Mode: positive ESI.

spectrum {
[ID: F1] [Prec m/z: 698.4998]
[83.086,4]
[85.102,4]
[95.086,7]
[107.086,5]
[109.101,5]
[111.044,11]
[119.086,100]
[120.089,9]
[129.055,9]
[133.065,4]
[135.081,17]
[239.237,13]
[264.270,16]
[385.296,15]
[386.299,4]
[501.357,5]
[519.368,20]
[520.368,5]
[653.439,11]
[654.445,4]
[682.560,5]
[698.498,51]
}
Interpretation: Candidate ion formulas, none certain: C42H68NO7+ 0.70. If right, neutral C42H67NO7, [M+H]+. Under C42H68NO7+: main product ions: 653.439 C40H61O7+, 519.368 C31H51O6+, 501.357 C31H49O5+, 385.296 C22H41O5+, 239.237 C16H31O+, 135.081 C9H11O+, 129.055 C6H9O3+, 119.086 C9H11+, 111.044 C6H7O2+, 109.101 C8H13+, 107.086 C8H11+, 95.086 C7H11+, 85.102 C6H13+, 83.086 C6H11+. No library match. Observed at 19.1 min.

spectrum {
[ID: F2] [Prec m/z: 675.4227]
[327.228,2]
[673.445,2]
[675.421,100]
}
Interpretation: Ion formula probably C40H60NaO7+. This ion alone may not settle the call. Observed at 19.4 min.

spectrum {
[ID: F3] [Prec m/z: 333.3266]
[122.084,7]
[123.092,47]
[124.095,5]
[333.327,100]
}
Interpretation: Ion formula probably C22H41N2+. Observed at 19.8 min.
Candidates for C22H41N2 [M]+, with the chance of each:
- N,N-dimethyl-1-pentadecylpyridin-1-ium-4-amine, CCCCCCCCCCCCCCC[n+]1ccc(N(C)C)cc1 (26%)
- other (74%)
Peak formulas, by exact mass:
- 122.084: C7H10N2+•
- 123.092: C7H11N2+
- 333.327: C22H41N2+ (precursor)

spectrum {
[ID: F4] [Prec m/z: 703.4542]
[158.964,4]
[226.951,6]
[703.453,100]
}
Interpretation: Ion formula probably C42H64NaO7+. This ion alone may not settle the call. Observed at 19.9 min.

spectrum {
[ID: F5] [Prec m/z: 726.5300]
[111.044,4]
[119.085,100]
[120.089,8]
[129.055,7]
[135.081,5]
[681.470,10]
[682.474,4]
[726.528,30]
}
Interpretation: Candidate ion formulas, none certain: C44H72NO7+ 0.74. If right, neutral C44H71NO7, [M+H]+. Under C44H72NO7+: fragment formulas: 681.470 C42H65O7+, 135.081 C9H11O+, 129.055 C6H9O3+, 119.085 C9H11+, 111.044 C6H7O2+. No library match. Observed at 20.1 min.

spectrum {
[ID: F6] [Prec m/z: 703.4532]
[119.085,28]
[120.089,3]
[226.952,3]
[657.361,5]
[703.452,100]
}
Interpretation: Ion formula probably C42H64NaO7+. This ion alone may not settle the call. Observed at 20.2 min.
Peak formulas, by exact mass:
- 119.085: C9H11+
- 703.452: C42H64NaO7+ (precursor)

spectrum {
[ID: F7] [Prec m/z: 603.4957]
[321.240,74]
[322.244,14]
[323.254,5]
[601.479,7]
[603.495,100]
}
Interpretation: Ion C36H68NaO5+, likely [M+Na]+ of C36H68O5; structure open. Observed at 20.4 min.
Candidates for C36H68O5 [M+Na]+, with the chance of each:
- 12-[(Z,12R)-12-hydroxyoctadec-9-enoyl]oxyoctadecanoic acid, CCCCCCC(O)CC=CCCCCCCCC(=O)OC(CCCCCC)CCCCCCCCCCC(=O)O (25%)
- [(Z,12R)-12-hydroxyoctadec-9-enoyl] 12-hydroxyoctadecanoate, CCCCCCC(O)CC=CCCCCCCCC(=O)OC(=O)CCCCCCCCCCC(O)CCCCCC (7%)
- other (68%)
Peak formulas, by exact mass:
- 321.240: C18H34NaO3+
- 603.495: C36H68NaO5+ (precursor)

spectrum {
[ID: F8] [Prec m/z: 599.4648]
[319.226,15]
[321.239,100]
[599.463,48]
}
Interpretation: Ion formula probably C36H64NaO5+. Observed at 20.4 min.
Peak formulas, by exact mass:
- 321.239: C18H34NaO3+
- 599.463: C36H64NaO5+ (precursor)

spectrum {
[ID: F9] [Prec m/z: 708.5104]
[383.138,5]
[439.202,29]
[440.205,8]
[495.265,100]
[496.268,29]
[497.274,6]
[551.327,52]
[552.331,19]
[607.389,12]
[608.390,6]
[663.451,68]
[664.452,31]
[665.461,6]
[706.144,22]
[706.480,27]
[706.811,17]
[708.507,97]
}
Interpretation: Neutral losses: C2H7N to 663.451. Candidate ion formulas, none certain: C46H66N3O3+ 0.16. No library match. Observed at 22.3 min.

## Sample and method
Source: Burkholderia cenocepacia
Instrument: impact II
Strain: K56-2
Genotype: wild type
Method: positive mode, impact II
Medium: synthetic CF sputum medium (SCFM2)
Project: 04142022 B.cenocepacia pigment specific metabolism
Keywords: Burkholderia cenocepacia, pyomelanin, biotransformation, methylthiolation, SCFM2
